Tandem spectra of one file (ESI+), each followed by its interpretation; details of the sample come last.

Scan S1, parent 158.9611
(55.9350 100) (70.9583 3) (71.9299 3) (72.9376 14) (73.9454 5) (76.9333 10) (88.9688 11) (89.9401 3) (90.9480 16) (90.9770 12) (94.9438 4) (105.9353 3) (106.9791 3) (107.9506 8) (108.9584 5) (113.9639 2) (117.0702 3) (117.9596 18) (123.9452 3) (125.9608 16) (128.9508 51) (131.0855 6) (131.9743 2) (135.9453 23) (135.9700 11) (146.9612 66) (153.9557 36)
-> Likely inorganic or metal-containing ion. Estimated probability 0.80. Observed at 491 s.

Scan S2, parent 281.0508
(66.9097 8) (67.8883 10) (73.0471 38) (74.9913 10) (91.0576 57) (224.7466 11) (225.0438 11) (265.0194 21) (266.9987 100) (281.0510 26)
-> Likely siloxane background ion. Estimated probability 0.95. Observed at 500 s.

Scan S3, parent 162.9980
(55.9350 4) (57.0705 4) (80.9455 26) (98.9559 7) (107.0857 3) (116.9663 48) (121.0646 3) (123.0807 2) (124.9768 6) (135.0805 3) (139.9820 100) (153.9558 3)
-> Likely inorganic or metal-containing ion. Estimated probability 0.80. Observed at 506 s.

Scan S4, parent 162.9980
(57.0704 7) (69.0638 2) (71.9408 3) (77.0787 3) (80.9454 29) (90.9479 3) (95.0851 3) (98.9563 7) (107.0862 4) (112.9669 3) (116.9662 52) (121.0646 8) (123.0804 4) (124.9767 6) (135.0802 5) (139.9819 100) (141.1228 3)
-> Likely inorganic or metal-containing ion. Estimated probability 0.80. Observed at 500 s.

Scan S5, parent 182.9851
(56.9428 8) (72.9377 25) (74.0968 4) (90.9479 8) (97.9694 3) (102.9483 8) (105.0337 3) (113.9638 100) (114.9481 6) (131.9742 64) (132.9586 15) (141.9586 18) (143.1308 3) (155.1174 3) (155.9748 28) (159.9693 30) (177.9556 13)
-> Likely inorganic or metal-containing ion. Estimated probability 0.80. Observed at 505 s.

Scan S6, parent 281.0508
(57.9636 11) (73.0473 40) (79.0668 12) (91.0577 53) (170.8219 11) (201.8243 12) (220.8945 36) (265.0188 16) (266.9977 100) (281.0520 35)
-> Likely siloxane background ion. Estimated probability 0.95. Observed at 494 s.

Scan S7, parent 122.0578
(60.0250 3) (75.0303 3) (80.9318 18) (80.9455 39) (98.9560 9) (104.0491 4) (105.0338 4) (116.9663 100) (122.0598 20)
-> Likely inorganic or metal-containing ion. Estimated probability 0.80. Observed at 505 s.

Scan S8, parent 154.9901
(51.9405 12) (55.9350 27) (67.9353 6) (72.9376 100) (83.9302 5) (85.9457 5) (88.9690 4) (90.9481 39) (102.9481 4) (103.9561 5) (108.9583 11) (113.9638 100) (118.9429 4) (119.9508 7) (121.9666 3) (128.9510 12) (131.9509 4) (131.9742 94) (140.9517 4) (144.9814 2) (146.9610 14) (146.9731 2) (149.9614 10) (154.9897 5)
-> Likely inorganic or metal-containing ion. Estimated probability 0.80. Observed at 501 s.

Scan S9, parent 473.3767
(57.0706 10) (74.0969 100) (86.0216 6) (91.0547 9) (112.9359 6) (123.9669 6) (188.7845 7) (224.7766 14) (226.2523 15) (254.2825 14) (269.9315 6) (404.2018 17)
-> By mass alone: 91.0547 C7H7+, 74.0969 C4H12N+. Candidate ion formulas, none certain: C26H53N2O3S+ (score 0.09, explains 29%). Observed at 491 s.

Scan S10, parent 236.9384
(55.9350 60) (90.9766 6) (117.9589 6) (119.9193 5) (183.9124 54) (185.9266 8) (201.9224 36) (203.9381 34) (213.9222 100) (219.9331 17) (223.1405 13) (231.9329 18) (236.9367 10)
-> Likely inorganic or metal-containing ion. Estimated probability 0.80. Observed at 501 s.

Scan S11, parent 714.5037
(57.0705 19)(C4H9+) (62.0822 4) (62.9658 4) (67.0550 5)(C5H7+) (69.0703 11)(C5H9+) (71.0861 15)(C5H11+) (72.0645 4) (81.0702 14)(C6H9+) (83.0861 11)(C6H11+) (85.1014 8)(C6H13+) (95.0858 10)(C7H11+) (97.1015 5)(C7H13+) (109.1012 10)(C8H13+) (120.9661 100) (123.1165 9)(C9H15+) (143.1205 5) (145.9973 5)(C2H6NNaO3P+) (159.0585 4) (164.0081 87)(C2H8NNaO4P+) (263.2424 5) (303.3152 5) (371.1644 5) (551.5004 29)(C33H68NaO4+ loss of C4H6NO4P) (573.4837 27) (671.4550 9)
-> Ion formula C37H74NNaO8P+; adduct and structure open. Class: Glycerophospholipids. Estimated probability 0.98. Observed at 492 s.

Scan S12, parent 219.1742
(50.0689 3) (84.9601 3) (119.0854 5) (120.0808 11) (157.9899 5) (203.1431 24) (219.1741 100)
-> By mass alone: 119.0854 C9H11+. Observed at 499 s.

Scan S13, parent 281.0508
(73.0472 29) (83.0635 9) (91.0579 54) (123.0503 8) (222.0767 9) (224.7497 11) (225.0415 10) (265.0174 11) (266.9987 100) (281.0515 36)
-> Likely siloxane background ion. Estimated probability 0.95. Observed at 505 s.

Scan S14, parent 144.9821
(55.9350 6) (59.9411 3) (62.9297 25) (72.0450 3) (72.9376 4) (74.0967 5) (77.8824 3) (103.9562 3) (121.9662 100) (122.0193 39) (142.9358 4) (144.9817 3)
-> Likely inorganic or metal-containing ion. Estimated probability 0.80. Observed at 504 s.

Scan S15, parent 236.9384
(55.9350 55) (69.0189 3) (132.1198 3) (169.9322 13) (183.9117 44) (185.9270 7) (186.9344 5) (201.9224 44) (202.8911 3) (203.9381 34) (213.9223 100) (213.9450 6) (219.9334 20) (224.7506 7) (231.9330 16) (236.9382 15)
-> Likely inorganic or metal-containing ion. Estimated probability 0.80. Observed at 506 s.

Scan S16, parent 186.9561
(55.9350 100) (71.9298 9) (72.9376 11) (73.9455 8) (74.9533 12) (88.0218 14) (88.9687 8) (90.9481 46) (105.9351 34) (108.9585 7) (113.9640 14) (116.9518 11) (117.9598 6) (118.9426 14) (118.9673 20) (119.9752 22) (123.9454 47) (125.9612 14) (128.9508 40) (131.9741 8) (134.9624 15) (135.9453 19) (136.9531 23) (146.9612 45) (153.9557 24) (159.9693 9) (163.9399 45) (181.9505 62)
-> Likely inorganic or metal-containing ion. Estimated probability 0.80. Observed at 493 s.

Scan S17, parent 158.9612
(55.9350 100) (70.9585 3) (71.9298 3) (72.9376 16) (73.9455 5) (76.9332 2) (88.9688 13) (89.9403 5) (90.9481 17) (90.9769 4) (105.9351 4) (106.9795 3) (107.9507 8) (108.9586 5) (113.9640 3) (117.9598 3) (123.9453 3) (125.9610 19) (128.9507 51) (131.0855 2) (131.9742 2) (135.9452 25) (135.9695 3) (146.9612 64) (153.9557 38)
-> Likely inorganic or metal-containing ion. Estimated probability 0.80. Observed at 496 s.

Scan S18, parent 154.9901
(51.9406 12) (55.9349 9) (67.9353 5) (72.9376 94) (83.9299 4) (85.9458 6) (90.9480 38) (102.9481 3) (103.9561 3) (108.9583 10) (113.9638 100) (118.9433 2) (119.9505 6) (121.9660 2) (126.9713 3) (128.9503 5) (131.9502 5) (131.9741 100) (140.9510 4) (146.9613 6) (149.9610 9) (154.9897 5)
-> Likely inorganic or metal-containing ion. Estimated probability 0.80. Observed at 495 s.

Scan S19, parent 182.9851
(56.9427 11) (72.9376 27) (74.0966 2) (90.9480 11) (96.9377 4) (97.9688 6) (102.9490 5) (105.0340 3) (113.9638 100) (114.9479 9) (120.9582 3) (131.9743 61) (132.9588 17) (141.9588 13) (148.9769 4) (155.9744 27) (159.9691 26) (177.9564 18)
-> Likely inorganic or metal-containing ion. Estimated probability 0.80. Observed at 500 s.

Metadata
Sample origin: Streptomyces sp.
Acquired on: Q Exactive HF
Study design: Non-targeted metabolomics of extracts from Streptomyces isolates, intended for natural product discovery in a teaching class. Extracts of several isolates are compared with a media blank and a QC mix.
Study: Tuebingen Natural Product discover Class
